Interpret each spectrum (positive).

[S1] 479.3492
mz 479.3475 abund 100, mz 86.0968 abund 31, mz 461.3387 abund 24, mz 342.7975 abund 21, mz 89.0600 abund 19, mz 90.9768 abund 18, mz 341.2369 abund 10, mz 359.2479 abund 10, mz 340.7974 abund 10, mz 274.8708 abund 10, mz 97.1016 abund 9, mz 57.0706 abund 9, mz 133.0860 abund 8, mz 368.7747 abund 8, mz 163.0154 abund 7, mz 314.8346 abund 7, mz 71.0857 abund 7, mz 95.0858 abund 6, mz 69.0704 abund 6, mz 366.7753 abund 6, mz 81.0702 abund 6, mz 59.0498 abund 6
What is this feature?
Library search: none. No confident formula. Small ions: 133.0860 C6H13O3+, 97.1016 C7H13+, 95.0858 C7H11+, 89.0600 C4H9O2+, 86.0968 C5H12N+, 81.0702 C6H9+, 71.0857 C5H11+, 69.0704 C5H9+, 59.0498 C3H7O+. Commonly read as 133.0860 (polyethylene glycol unit), 89.0600 (polyethylene glycol unit), 86.0968 (leucine or isoleucine immonium), though other structures fit. tR 46.0 min.

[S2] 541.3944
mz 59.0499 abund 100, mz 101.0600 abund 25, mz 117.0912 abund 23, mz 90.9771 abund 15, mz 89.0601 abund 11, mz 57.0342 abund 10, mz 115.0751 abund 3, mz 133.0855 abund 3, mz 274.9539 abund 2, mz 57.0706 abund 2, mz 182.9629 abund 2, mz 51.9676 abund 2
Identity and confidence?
[M+H]+ of C27H56O10; best candidate, uncertain: PPG (9), CC(O)COC(C)COC(C)COC(C)COC(C)COC(C)COC(C)COC(C)COC(C)CO. tR 45.9 min.
Peak assignments: 57.0342: C3H5O+ | 59.0499: C3H7O+ | 89.0601: C4H9O2+ | 101.0600: C5H9O2+ | 117.0912: C6H13O2+
Candidates for C27H56O10 [M+H]+, with the chance of each: PPG (9), CC(O)COC(C)COC(C)COC(C)COC(C)COC(C)COC(C)COC(C)COC(C)CO 0.63 | other 0.37

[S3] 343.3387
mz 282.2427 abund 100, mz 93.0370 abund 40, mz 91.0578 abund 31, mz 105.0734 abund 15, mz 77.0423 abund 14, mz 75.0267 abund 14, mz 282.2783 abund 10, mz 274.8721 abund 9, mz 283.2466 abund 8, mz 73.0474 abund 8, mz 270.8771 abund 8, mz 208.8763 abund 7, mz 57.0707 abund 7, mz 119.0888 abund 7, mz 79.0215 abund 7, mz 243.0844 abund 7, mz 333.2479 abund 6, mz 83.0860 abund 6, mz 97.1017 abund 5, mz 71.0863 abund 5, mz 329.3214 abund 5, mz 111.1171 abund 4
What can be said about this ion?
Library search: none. No confident formula. Small ions: 97.1017 C7H13+, 83.0860 C6H11+. tR 46.1 min.

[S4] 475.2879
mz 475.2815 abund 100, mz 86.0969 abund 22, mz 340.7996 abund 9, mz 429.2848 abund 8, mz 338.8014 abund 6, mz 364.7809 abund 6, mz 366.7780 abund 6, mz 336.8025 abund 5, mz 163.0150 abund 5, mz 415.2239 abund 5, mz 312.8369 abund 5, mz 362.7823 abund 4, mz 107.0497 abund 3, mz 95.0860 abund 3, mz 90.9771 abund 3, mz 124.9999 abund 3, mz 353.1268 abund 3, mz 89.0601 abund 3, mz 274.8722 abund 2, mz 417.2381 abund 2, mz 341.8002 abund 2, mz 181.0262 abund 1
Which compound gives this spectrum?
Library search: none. No confident formula. Losses from the precursor: CH2O2 to 429.2848. Small ions: 107.0497 C7H7O+, 95.0860 C7H11+, 89.0601 C4H9O2+, 86.0969 C5H12N+. tR 46.0 min.

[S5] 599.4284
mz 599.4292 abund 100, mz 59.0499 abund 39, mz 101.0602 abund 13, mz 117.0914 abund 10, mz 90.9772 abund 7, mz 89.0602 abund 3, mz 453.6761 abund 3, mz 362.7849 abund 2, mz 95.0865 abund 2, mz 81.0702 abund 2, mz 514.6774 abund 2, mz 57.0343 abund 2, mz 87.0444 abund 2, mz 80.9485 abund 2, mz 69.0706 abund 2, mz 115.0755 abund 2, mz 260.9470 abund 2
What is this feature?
Likely Daucosterol, CCC(CCC(C)C1CCC2C3CC=C4CC(OC5OC(CO)C(O)C(O)C5O)CCC4(C)C3CCC12C)C(C)C or a close isomer (C35H60O6, [M+Na]+). tR 46.0 min.
Peak assignments: 57.0343: C3H5O+ | 59.0499: C3H7O+ | 69.0706: C5H9+ | 81.0702: C6H9+ | 87.0444: C4H7O2+ | 95.0865: C7H11+ | 101.0602: C5H9O2+ | 117.0914: C6H13O2+ | 599.4292: C35H60NaO6+ (precursor)
Candidates for C35H60O6 [M+Na]+, with the chance of each: Daucosterol, CCC(CCC(C)C1CCC2C3CC=C4CC(OC5OC(CO)C(O)C(O)C5O)CCC4(C)C3CCC12C)C(C)C 0.71 | other 0.29

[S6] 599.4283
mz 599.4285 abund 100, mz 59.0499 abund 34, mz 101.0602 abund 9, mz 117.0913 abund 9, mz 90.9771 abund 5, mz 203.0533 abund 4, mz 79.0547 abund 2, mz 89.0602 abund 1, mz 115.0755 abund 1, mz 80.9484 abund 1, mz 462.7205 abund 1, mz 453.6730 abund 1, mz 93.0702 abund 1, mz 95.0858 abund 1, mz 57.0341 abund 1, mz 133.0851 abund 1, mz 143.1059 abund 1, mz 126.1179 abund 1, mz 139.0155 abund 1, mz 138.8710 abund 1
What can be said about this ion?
Likely Daucosterol, CCC(CCC(C)C1CCC2C3CC=C4CC(OC5OC(CO)C(O)C(O)C5O)CCC4(C)C3CCC12C)C(C)C or a close isomer (C35H60O6, [M+Na]+). tR 46.0 min.
Peak assignments: 59.0499: C3H7O+ | 79.0547: C6H7+ | 101.0602: C5H9O2+ | 115.0755: C6H11O2+ | 117.0913: C6H13O2+ | 203.0533: C6H12NaO6+ | 599.4285: C35H60NaO6+ (precursor)
Candidates for C35H60O6 [M+Na]+, with the chance of each: Daucosterol, CCC(CCC(C)C1CCC2C3CC=C4CC(OC5OC(CO)C(O)C(O)C5O)CCC4(C)C3CCC12C)C(C)C 0.72 | other 0.28

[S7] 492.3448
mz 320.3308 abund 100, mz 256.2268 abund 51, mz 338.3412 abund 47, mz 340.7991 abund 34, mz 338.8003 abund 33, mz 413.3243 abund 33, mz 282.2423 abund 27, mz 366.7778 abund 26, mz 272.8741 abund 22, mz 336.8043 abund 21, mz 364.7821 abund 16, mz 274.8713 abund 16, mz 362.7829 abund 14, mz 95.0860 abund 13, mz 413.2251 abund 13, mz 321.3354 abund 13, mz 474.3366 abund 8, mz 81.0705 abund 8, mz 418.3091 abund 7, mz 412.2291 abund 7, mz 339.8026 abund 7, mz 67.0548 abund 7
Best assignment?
The ion is C25H51NO6P+. tR 46.0 min.

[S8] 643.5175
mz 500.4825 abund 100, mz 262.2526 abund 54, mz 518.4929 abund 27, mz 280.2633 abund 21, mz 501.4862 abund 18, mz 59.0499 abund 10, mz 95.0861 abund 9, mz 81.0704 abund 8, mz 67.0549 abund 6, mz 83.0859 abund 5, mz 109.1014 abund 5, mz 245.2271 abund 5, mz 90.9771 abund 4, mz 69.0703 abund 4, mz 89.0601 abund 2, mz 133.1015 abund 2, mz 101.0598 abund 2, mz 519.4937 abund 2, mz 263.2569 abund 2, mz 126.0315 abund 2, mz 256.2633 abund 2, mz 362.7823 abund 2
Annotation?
[M+H]+ of C36H71N2O5P; a weak lead is CCCCCCCCCC=CCCC=CC(O)C(COP(=O)(O)CCN)NC(=O)CCCCCCCCCCCCCCC or something close to it. Class: Sphingolipids. tR 46.0 min.
Peak assignments: 59.0499: C3H7O+ | 67.0549: C5H7+ | 69.0703: C5H9+ | 81.0704: C6H9+ | 83.0859: C6H11+ | 95.0861: C7H11+ | 109.1014: C8H13+ | 245.2271: C18H29+ | 280.2633: C18H34NO+ | 500.4825: C34H62NO+ | 518.4929: C34H64NO2+
Candidates for C36H71N2O5P [M+H]+, with the chance of each: CCCCCCCCCC=CCCC=CC(O)C(COP(=O)(O)CCN)NC(=O)CCCCCCCCCCCCCCC 0.38 | other 0.62

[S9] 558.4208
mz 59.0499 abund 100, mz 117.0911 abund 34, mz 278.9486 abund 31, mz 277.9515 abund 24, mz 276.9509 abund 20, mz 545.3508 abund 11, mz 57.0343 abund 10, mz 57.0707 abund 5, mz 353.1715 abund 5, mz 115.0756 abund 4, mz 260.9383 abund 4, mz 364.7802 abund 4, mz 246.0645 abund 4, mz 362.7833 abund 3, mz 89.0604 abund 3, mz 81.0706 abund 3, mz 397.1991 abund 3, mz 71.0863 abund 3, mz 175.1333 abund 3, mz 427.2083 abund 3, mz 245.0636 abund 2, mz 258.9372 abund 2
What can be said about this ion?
[M+NH4]+ of C27H56O10, probably PPG (9), CC(O)COC(C)COC(C)COC(C)COC(C)COC(C)COC(C)COC(C)COC(C)CO. tR 46.0 min.
Peak assignments: 57.0343: C3H5O+ | 57.0707: C4H9+ | 59.0499: C3H7O+ | 115.0756: C6H11O2+ | 117.0911: C6H13O2+
Candidates for C27H56O10 [M+NH4]+, with the chance of each: PPG (9), CC(O)COC(C)COC(C)COC(C)COC(C)COC(C)COC(C)COC(C)COC(C)CO 0.86 | other 0.14

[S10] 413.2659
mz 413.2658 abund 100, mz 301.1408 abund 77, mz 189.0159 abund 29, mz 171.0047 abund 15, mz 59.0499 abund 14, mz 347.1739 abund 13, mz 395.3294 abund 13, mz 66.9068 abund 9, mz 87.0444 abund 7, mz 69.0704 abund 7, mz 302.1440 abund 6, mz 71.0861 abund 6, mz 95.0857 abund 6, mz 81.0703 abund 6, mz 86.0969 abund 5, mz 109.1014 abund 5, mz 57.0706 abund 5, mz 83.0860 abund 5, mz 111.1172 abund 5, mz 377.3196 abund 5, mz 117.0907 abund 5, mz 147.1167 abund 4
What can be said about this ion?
Likely formula C24H38O4 ([M+Na]+, ion C24H38NaO4+). tR 46.1 min.

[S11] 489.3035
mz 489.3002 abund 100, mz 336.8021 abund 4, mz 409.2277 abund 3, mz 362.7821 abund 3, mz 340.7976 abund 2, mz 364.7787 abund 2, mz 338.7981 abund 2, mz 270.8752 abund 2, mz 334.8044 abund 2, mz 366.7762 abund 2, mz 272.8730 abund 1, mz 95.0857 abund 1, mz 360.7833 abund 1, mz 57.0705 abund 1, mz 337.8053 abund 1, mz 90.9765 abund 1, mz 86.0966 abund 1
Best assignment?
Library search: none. No confident formula. Small ions: 95.0857 C7H11+, 86.0966 C5H12N+, 57.0705 C4H9+. tR 46.1 min.

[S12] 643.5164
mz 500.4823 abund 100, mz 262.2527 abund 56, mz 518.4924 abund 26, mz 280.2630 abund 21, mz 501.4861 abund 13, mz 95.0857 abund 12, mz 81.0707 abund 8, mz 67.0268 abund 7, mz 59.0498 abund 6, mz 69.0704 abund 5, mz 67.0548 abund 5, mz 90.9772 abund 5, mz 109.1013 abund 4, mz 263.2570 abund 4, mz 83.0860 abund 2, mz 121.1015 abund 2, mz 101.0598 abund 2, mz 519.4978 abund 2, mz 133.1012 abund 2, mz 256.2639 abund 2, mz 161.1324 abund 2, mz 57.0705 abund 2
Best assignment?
The ion is C36H72N2O5P+. tR 46.1 min.

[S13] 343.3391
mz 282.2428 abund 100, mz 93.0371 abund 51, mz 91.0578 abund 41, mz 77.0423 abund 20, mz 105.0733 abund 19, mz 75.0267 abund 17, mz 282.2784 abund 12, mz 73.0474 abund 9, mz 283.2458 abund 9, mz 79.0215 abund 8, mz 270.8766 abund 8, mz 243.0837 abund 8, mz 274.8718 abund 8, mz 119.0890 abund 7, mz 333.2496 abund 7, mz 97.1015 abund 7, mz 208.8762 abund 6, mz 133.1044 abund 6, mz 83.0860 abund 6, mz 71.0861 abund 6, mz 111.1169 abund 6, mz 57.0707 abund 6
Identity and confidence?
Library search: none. No confident formula. Small ions: 111.1169 C8H15+, 97.1015 C7H13+, 83.0860 C6H11+, 71.0861 C5H11+. tR 46.0 min.

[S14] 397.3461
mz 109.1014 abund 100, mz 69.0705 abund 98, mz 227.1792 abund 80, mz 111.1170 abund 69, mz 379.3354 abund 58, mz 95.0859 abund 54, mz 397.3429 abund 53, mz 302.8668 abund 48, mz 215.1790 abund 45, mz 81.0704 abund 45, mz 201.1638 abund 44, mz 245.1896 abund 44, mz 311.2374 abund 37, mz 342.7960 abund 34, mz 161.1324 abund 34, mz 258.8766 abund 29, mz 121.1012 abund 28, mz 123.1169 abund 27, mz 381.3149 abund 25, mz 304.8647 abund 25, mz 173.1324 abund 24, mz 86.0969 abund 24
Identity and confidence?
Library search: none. No confident formula. Small ions: 161.1324 C12H17+, 123.1169 C9H15+, 121.1012 C9H13+, 111.1170 C8H15+, 109.1014 C8H13+, 95.0859 C7H11+, 86.0969 C5H12N+, 81.0704 C6H9+, 69.0705 C5H9+. Commonly read as 86.0969 (leucine or isoleucine immonium), though other structures fit. tR 46.0 min.

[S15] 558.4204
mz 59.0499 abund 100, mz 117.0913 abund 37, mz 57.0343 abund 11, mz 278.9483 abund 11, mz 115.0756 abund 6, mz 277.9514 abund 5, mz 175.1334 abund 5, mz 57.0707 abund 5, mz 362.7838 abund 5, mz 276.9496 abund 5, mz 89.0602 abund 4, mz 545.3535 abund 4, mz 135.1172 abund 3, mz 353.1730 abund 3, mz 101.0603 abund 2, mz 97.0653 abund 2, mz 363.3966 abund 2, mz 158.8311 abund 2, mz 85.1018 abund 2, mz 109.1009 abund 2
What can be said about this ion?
[M+NH4]+ of C27H56O10; best candidate, uncertain: PPG (9), CC(O)COC(C)COC(C)COC(C)COC(C)COC(C)COC(C)COC(C)COC(C)CO. Class: Organooxygen compounds. tR 46.1 min.
Peak assignments: 57.0343: C3H5O+ | 57.0707: C4H9+ | 59.0499: C3H7O+ | 89.0602: C4H9O2+ | 115.0756: C6H11O2+ | 117.0913: C6H13O2+ | 175.1334: C9H19O3+
Candidates for C27H56O10 [M+NH4]+, with the chance of each: PPG (9), CC(O)COC(C)COC(C)COC(C)COC(C)COC(C)COC(C)COC(C)COC(C)CO 0.57 | other 0.43

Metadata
Organism or sample type: Bathymodiolus brooksi
Mass spectrometer: Q Exactive
Preparation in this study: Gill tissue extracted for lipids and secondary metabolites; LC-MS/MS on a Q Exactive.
Material: gill tissue
Data set: Bathymodiolus comp
